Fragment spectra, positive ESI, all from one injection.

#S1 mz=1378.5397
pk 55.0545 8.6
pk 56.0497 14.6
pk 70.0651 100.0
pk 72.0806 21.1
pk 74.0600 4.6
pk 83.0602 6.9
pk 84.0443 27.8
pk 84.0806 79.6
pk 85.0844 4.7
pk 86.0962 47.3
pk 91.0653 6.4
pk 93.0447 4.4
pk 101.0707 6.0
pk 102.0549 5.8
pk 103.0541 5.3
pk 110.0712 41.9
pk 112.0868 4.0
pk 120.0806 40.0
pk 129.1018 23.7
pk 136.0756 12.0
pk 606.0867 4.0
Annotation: Low-mass fragments fit 136.0756 C8H10NO+, 129.1018 C6H13N2O+, 120.0806 C8H10N+, 110.0712 C5H8N3+, 103.0541 C8H7+, 102.0549 C4H8NO2+, 101.0707 C4H9N2O+, 86.0962 C5H12N+, 84.0806 C5H10N+, 84.0443 C4H6NO+, 83.0602 C4H7N2+, 72.0806 C4H10N+, 70.0651 C4H8N+, 56.0497 C3H6N+, 55.0545 C4H7+. No formula scored well. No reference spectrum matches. It comes off at 5.9 min.

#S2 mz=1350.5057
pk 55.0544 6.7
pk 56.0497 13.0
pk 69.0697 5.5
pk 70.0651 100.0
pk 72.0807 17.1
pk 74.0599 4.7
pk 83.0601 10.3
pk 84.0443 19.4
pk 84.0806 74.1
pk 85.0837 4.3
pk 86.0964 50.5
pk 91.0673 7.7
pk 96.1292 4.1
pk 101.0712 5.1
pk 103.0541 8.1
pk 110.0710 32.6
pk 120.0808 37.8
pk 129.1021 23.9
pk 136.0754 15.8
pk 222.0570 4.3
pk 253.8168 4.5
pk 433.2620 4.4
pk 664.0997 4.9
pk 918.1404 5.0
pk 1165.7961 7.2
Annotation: Low-mass fragments fit 136.0754 C8H10NO+, 129.1021 C6H13N2O+, 120.0808 C8H10N+, 110.0710 C5H8N3+, 103.0541 C8H7+, 101.0712 C4H9N2O+, 86.0964 C5H12N+, 84.0806 C5H10N+, 84.0443 C4H6NO+, 83.0601 C4H7N2+, 72.0807 C4H10N+, 70.0651 C4H8N+, 69.0697 C5H9+, 56.0497 C3H6N+, 55.0544 C4H7+. No formula scored well. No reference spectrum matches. It comes off at 5.9 min.

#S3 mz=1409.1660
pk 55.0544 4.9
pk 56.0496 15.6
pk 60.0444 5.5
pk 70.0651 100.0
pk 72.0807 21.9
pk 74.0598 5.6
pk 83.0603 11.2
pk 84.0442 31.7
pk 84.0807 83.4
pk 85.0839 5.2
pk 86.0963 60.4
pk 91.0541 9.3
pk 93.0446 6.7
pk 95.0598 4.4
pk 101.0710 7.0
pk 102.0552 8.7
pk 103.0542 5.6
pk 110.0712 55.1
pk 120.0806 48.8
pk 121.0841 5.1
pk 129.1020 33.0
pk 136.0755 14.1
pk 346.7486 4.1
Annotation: Low-mass fragments fit 136.0755 C8H10NO+, 129.1020 C6H13N2O+, 120.0806 C8H10N+, 110.0712 C5H8N3+, 103.0542 C8H7+, 102.0552 C4H8NO2+, 101.0710 C4H9N2O+, 93.0446 C5H5N2+, 91.0541 C7H7+, 86.0963 C5H12N+, 84.0807 C5H10N+, 84.0442 C4H6NO+, 83.0603 C4H7N2+, 74.0598 C3H8NO+, 72.0807 C4H10N+, 70.0651 C4H8N+, 60.0444 C2H6NO+, 56.0496 C3H6N+. No formula scored well. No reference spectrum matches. It comes off at 5.9 min.

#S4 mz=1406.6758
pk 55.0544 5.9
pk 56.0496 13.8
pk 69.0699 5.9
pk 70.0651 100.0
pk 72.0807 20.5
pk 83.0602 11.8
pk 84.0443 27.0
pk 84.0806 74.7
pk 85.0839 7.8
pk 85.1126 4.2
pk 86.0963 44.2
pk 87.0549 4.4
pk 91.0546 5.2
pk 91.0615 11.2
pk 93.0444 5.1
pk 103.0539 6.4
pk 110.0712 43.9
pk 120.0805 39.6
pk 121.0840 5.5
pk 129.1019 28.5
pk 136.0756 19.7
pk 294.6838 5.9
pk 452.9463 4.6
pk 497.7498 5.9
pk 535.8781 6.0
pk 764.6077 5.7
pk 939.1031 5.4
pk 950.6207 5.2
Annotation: Low-mass fragments fit 136.0756 C8H10NO+, 129.1019 C6H13N2O+, 120.0805 C8H10N+, 110.0712 C5H8N3+, 103.0539 C8H7+, 93.0444 C5H5N2+, 91.0546 C7H7+, 86.0963 C5H12N+, 84.0806 C5H10N+, 84.0443 C4H6NO+, 83.0602 C4H7N2+, 72.0807 C4H10N+, 70.0651 C4H8N+, 69.0699 C5H9+, 56.0496 C3H6N+, 55.0544 C4H7+. No formula scored well. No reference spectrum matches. It comes off at 5.9 min.

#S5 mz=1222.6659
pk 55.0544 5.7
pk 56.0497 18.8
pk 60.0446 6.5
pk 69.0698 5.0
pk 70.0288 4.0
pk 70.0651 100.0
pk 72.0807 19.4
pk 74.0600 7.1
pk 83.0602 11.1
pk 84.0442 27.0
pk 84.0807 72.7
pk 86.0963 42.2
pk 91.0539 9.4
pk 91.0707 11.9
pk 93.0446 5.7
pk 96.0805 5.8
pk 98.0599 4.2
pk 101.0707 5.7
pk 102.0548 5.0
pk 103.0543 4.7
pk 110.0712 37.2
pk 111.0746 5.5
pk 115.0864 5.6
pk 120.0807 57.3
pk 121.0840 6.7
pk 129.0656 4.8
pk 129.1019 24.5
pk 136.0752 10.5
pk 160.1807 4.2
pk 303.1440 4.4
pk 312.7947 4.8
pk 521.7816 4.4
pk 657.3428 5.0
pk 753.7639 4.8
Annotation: Low-mass fragments fit 129.1019 C6H13N2O+, 120.0807 C8H10N+, 115.0864 C5H11N2O+, 110.0712 C5H8N3+, 102.0548 C4H8NO2+, 101.0707 C4H9N2O+, 96.0805 C6H10N+, 93.0446 C5H5N2+, 91.0539 C7H7+, 86.0963 C5H12N+, 84.0807 C5H10N+, 84.0442 C4H6NO+, 83.0602 C4H7N2+, 74.0600 C3H8NO+, 72.0807 C4H10N+, 70.0651 C4H8N+, 69.0698 C5H9+, 60.0446 C2H6NO+, 56.0497 C3H6N+, 55.0544 C4H7+. No formula scored well. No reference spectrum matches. It comes off at 6.0 min.

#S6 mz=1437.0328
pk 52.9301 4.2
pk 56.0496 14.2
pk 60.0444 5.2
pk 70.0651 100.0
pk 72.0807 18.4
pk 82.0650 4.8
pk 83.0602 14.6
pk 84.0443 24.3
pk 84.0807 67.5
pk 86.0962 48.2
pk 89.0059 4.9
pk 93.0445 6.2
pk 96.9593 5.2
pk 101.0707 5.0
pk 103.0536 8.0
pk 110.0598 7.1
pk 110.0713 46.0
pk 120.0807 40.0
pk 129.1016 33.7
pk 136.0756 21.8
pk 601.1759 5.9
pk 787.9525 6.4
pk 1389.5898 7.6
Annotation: Low-mass fragments fit 136.0756 C8H10NO+, 120.0807 C8H10N+, 110.0713 C5H8N3+, 110.0598 C6H8NO+, 103.0536 C8H7+, 101.0707 C4H9N2O+, 93.0445 C5H5N2+, 86.0962 C5H12N+, 84.0807 C5H10N+, 84.0443 C4H6NO+, 83.0602 C4H7N2+, 72.0807 C4H10N+, 70.0651 C4H8N+, 60.0444 C2H6NO+, 56.0496 C3H6N+. No formula scored well. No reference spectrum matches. It comes off at 6.0 min.

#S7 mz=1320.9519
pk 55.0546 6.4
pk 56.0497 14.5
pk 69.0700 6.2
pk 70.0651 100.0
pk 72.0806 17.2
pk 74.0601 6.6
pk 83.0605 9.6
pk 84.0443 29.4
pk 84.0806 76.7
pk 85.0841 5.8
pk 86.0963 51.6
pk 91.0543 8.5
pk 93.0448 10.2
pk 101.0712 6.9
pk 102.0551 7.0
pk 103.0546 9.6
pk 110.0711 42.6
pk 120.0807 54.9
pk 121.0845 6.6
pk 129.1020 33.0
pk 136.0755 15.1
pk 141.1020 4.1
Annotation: Low-mass fragments fit 136.0755 C8H10NO+, 129.1020 C6H13N2O+, 120.0807 C8H10N+, 110.0711 C5H8N3+, 103.0546 C8H7+, 102.0551 C4H8NO2+, 101.0712 C4H9N2O+, 93.0448 C5H5N2+, 91.0543 C7H7+, 86.0963 C5H12N+, 84.0806 C5H10N+, 84.0443 C4H6NO+, 83.0605 C4H7N2+, 74.0601 C3H8NO+, 72.0806 C4H10N+, 70.0651 C4H8N+, 69.0700 C5H9+, 56.0497 C3H6N+, 55.0546 C4H7+. No formula scored well. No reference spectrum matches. It comes off at 6.0 min.

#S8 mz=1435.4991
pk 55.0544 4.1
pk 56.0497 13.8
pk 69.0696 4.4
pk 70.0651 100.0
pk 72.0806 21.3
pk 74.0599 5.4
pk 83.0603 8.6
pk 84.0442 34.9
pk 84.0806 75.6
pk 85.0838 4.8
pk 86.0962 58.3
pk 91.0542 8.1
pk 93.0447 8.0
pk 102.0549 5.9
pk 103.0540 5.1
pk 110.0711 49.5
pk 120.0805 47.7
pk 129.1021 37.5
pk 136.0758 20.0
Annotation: Low-mass fragments fit 136.0758 C8H10NO+, 129.1021 C6H13N2O+, 120.0805 C8H10N+, 110.0711 C5H8N3+, 103.0540 C8H7+, 102.0549 C4H8NO2+, 93.0447 C5H5N2+, 91.0542 C7H7+, 86.0962 C5H12N+, 84.0806 C5H10N+, 84.0442 C4H6NO+, 83.0603 C4H7N2+, 74.0599 C3H8NO+, 72.0806 C4H10N+, 70.0651 C4H8N+, 56.0497 C3H6N+. No formula scored well. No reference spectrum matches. It comes off at 6.0 min.

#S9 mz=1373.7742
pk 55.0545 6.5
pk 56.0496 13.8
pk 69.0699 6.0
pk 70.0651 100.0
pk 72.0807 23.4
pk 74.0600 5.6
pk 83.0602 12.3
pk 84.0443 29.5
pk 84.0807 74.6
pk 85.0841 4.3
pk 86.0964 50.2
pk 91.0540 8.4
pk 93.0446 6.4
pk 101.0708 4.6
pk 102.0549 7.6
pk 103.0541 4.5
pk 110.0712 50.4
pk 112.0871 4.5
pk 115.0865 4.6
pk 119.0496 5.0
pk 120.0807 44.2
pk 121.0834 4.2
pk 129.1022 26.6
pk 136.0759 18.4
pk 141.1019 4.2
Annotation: Low-mass fragments fit 136.0759 C8H10NO+, 129.1022 C6H13N2O+, 120.0807 C8H10N+, 110.0712 C5H8N3+, 102.0549 C4H8NO2+, 93.0446 C5H5N2+, 91.0540 C7H7+, 86.0964 C5H12N+, 84.0807 C5H10N+, 84.0443 C4H6NO+, 83.0602 C4H7N2+, 74.0600 C3H8NO+, 72.0807 C4H10N+, 70.0651 C4H8N+, 69.0699 C5H9+, 56.0496 C3H6N+, 55.0545 C4H7+. No formula scored well. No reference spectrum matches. It comes off at 6.1 min.

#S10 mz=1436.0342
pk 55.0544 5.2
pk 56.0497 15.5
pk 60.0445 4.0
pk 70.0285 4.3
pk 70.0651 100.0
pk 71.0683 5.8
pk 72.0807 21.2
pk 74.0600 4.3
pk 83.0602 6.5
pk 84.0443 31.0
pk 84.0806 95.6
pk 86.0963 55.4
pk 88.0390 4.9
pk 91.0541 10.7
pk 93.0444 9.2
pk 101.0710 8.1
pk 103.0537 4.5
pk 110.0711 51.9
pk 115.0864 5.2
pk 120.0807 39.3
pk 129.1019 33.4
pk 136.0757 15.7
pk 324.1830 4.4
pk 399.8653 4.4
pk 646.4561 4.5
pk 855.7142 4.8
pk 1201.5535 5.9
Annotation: Low-mass fragments fit 136.0757 C8H10NO+, 129.1019 C6H13N2O+, 120.0807 C8H10N+, 115.0864 C5H11N2O+, 110.0711 C5H8N3+, 101.0710 C4H9N2O+, 93.0444 C5H5N2+, 91.0541 C7H7+, 86.0963 C5H12N+, 84.0806 C5H10N+, 84.0443 C4H6NO+, 83.0602 C4H7N2+, 72.0807 C4H10N+, 70.0651 C4H8N+, 56.0497 C3H6N+, 55.0544 C4H7+. No formula scored well. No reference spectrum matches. It comes off at 6.2 min.

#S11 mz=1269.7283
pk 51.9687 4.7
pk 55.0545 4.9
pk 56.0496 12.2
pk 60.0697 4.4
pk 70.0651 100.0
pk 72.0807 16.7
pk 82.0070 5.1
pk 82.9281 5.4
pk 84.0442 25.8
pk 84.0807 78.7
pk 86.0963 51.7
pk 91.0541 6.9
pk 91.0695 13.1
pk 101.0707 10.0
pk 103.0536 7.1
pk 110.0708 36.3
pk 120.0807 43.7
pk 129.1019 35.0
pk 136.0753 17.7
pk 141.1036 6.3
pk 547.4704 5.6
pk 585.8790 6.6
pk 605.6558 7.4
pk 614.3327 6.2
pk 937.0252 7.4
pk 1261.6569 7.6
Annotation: Low-mass fragments fit 136.0753 C8H10NO+, 129.1019 C6H13N2O+, 120.0807 C8H10N+, 110.0708 C5H8N3+, 103.0536 C8H7+, 101.0707 C4H9N2O+, 91.0541 C7H7+, 86.0963 C5H12N+, 84.0807 C5H10N+, 84.0442 C4H6NO+, 72.0807 C4H10N+, 70.0651 C4H8N+, 56.0496 C3H6N+. No formula scored well. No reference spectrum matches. It comes off at 6.2 min.

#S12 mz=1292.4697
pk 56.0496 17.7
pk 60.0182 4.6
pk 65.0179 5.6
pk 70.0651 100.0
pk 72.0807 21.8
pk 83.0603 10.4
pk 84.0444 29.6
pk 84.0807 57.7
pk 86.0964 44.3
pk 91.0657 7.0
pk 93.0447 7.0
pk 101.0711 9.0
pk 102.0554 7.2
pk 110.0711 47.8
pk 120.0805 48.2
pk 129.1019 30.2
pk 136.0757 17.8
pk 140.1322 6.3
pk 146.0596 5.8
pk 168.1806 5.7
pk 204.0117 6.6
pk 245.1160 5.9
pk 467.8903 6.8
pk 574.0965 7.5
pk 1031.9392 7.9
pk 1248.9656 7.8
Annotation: Low-mass fragments fit 136.0757 C8H10NO+, 129.1019 C6H13N2O+, 120.0805 C8H10N+, 110.0711 C5H8N3+, 102.0554 C4H8NO2+, 101.0711 C4H9N2O+, 93.0447 C5H5N2+, 86.0964 C5H12N+, 84.0807 C5H10N+, 84.0444 C4H6NO+, 83.0603 C4H7N2+, 72.0807 C4H10N+, 70.0651 C4H8N+, 56.0496 C3H6N+. No formula scored well. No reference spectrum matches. It comes off at 6.2 min.

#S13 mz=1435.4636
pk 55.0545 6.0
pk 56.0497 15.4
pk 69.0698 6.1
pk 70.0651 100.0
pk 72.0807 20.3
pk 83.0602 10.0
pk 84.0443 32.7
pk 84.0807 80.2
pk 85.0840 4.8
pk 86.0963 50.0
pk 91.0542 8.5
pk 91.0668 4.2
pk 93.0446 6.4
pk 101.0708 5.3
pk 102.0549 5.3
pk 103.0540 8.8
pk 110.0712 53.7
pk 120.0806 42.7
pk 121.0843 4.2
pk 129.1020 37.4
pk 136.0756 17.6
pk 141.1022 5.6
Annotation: Low-mass fragments fit 141.1022 C7H13N2O+, 136.0756 C8H10NO+, 129.1020 C6H13N2O+, 120.0806 C8H10N+, 110.0712 C5H8N3+, 103.0540 C8H7+, 102.0549 C4H8NO2+, 101.0708 C4H9N2O+, 93.0446 C5H5N2+, 91.0542 C7H7+, 86.0963 C5H12N+, 84.0807 C5H10N+, 84.0443 C4H6NO+, 83.0602 C4H7N2+, 72.0807 C4H10N+, 70.0651 C4H8N+, 69.0698 C5H9+, 56.0497 C3H6N+, 55.0545 C4H7+. No formula scored well. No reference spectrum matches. It comes off at 6.3 min.

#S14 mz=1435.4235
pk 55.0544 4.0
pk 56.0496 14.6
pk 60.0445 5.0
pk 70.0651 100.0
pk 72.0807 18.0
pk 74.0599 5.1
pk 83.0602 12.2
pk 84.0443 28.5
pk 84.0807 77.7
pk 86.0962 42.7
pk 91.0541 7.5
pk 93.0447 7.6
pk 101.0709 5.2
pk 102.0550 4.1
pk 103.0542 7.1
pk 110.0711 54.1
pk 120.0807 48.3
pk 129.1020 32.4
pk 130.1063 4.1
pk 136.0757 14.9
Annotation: Low-mass fragments fit 136.0757 C8H10NO+, 129.1020 C6H13N2O+, 120.0807 C8H10N+, 110.0711 C5H8N3+, 103.0542 C8H7+, 101.0709 C4H9N2O+, 93.0447 C5H5N2+, 91.0541 C7H7+, 86.0962 C5H12N+, 84.0807 C5H10N+, 84.0443 C4H6NO+, 83.0602 C4H7N2+, 74.0599 C3H8NO+, 72.0807 C4H10N+, 70.0651 C4H8N+, 56.0496 C3H6N+. No formula scored well. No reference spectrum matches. It comes off at 6.3 min.

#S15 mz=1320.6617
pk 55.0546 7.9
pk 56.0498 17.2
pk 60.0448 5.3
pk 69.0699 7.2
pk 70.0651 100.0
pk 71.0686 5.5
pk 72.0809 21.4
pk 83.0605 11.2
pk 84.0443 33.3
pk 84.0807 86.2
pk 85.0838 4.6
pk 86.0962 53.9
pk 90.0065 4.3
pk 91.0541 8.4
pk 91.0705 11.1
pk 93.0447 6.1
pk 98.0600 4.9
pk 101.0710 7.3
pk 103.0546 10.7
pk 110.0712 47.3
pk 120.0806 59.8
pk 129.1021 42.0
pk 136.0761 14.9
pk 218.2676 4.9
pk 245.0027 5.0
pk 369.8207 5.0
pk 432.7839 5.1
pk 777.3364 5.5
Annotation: Low-mass fragments fit 136.0761 C8H10NO+, 129.1021 C6H13N2O+, 120.0806 C8H10N+, 110.0712 C5H8N3+, 103.0546 C8H7+, 101.0710 C4H9N2O+, 93.0447 C5H5N2+, 91.0541 C7H7+, 86.0962 C5H12N+, 84.0807 C5H10N+, 84.0443 C4H6NO+, 83.0605 C4H7N2+, 72.0809 C4H10N+, 70.0651 C4H8N+, 69.0699 C5H9+, 60.0448 C2H6NO+, 56.0498 C3H6N+, 55.0546 C4H7+. No formula scored well. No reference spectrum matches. It comes off at 6.4 min.

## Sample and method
Organism: Mus musculus
Mass spectrometer: Q Exactive
Study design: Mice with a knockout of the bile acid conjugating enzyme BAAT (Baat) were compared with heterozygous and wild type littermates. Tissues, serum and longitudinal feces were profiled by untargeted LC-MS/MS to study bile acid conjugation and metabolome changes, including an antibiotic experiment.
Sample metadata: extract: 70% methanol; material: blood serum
Study: BAAT knockout mouse metabolome
MassIVE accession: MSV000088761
